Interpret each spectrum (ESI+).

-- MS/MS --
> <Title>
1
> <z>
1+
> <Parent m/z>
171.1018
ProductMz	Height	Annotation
55.055	25	C4H7+
69.070	29	C5H9+
71.050	87	C4H7O+
83.086	46	C6H11+ loss of C3H4O3
84.960	24
88.953	39
93.070	100	C7H9+ loss of C2H6O3
100.112	31
107.086	97	C8H11+ loss of CH2O2 + H2O
109.101	23	C8H13+ loss of CH2O3
111.081	93	C7H11O+ loss of C2H4O2
113.060	23	C6H9O2+ loss of C3H6O
125.096	62	C8H13O+ loss of CH2O2
130.967	51
135.081	75	C9H11O+ loss of 2 H2O
148.977	61
153.091	86	C9H13O2+ loss of H2O
171.102	17	C9H15O3+ precursor
Result: Ion C9H15O3+, likely [M+H]+ of C9H14O3; structure open. Confidence 0.85. Retention time: 2.2 min.

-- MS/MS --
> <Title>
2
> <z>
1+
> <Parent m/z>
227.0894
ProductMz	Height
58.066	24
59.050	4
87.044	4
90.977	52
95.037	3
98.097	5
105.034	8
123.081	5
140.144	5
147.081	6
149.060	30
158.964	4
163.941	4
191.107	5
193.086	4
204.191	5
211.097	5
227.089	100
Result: Composition C9H16NaO5+; not identified further. Another ion of the same compound would help confirm this. Retention time: 2.1 min.

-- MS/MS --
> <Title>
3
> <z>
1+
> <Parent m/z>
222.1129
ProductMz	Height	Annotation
58.066	64	C3H8N+
91.054	21	C7H7+
93.070	17	C7H9+
101.060	31	C5H9O2+
111.044	44	C6H7O2+
113.964	11
119.049	58	C8H7O+
121.065	12	C8H9O+
129.055	21	C6H9O3+ loss of C6H7N
135.044	16	C8H7O2+ loss of C4H9NO
147.065	12
155.975	14
163.039	14	C9H7O3+ loss of C3H9N
165.055	25	C9H9O3+ loss of C3H7N
178.123	56	C11H16NO+ loss of CO2
187.097	78
200.972	11
222.113	100	C12H16NO3+ precursor
Result: Composition C12H16NO3+; not identified further. Confidence 1.00. Retention time: 2.1 min.

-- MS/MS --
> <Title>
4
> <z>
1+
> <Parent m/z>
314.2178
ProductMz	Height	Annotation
58.066	7
89.060	43	C4H9O2+
105.034	13	C7H5O+
133.086	31	C6H13O3+
149.060	100	C9H9O2+
150.063	5
297.191	9	C13H29O7+ loss of NH3
Result: Likely hexaethylene glycol monomethyl ether, COCCOCCOCCOCCOCCOCCO (C13H28O7, [M+NH4]+). Class: Organooxygen compounds. Confidence 0.71. Retention time: 2.2 min.
Ranked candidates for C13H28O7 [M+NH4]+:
  hexaethylene glycol monomethyl ether, COCCOCCOCCOCCOCCOCCO (71%)
  not listed (29%)

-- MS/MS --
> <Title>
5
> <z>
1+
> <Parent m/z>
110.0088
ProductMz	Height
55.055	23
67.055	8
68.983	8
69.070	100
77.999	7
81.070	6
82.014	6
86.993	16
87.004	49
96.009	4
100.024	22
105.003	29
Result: Reads as magnesium adduct ion (MgC3H4NO2+). A better scan would help confirm this. Confidence 0.77. Retention time: 2.1 min.

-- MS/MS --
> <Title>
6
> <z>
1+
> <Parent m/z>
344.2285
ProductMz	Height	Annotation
58.066	6
89.060	100	C4H9O2+ (*CCOCCO)
90.063	5
105.034	20	C7H5O+
133.086	63	C6H13O3+ (*CCOCCOCCO)
134.090	5
140.144	4
163.076	22	C10H11O2+
164.079	10
177.112	11	C8H17O4+ (*CCOCCOCCOCCO)
327.202	24	C14H31O8+ loss of NH3
328.204	4
Result: Likely heptaethylene glycol, OCCOCCOCCOCCOCCOCCOCCO (C14H30O8, [M+NH4]+). Class: Organooxygen compounds. Confidence 0.86. Retention time: 2.1 min.
Ranked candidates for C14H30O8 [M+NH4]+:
  heptaethylene glycol, OCCOCCOCCOCCOCCOCCOCCO (86%)
  not listed (14%)

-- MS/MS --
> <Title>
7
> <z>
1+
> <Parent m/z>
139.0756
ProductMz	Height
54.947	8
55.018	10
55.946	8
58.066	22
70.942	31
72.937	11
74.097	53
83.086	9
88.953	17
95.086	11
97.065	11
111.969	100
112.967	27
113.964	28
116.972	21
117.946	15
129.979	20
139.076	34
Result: Tentative composition C8H11O2+. Some main peaks are unassigned, so the spectrum may be mixed. Retention time: 2.2 min.

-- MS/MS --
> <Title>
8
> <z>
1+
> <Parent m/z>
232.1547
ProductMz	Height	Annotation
58.066	24
123.081	8	C8H11O+
125.060	11	C7H9O2+
137.060	12	C8H9O2+ loss of C3H13NO2
139.076	63	C8H11O2+ loss of C3H11NO2
140.144	16
141.055	11
149.060	15
151.076	16	C9H11O2+ loss of C2H11NO2
155.070	9	C8H11O3+ loss of C3H11NO
159.065	17	C7H11O4+ loss of C4H11N
167.070	100
169.086	15	C9H13O3+ loss of C2H9NO
185.081	13
187.097	18	C9H15O4+ loss of C2H7N
199.097	25
217.108	15
232.155	11	C11H22NO4+ precursor
Result: Tentative composition C11H22NO4+. Confidence 0.78. Retention time: 2.1 min.

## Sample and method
Sample origin: Mus musculus
Mass spectrometer: Q Exactive
This injection: method: C18 positive mode DDA Q Exactive; material: serum
Title: Maternal Infant Mouse Antibiotics
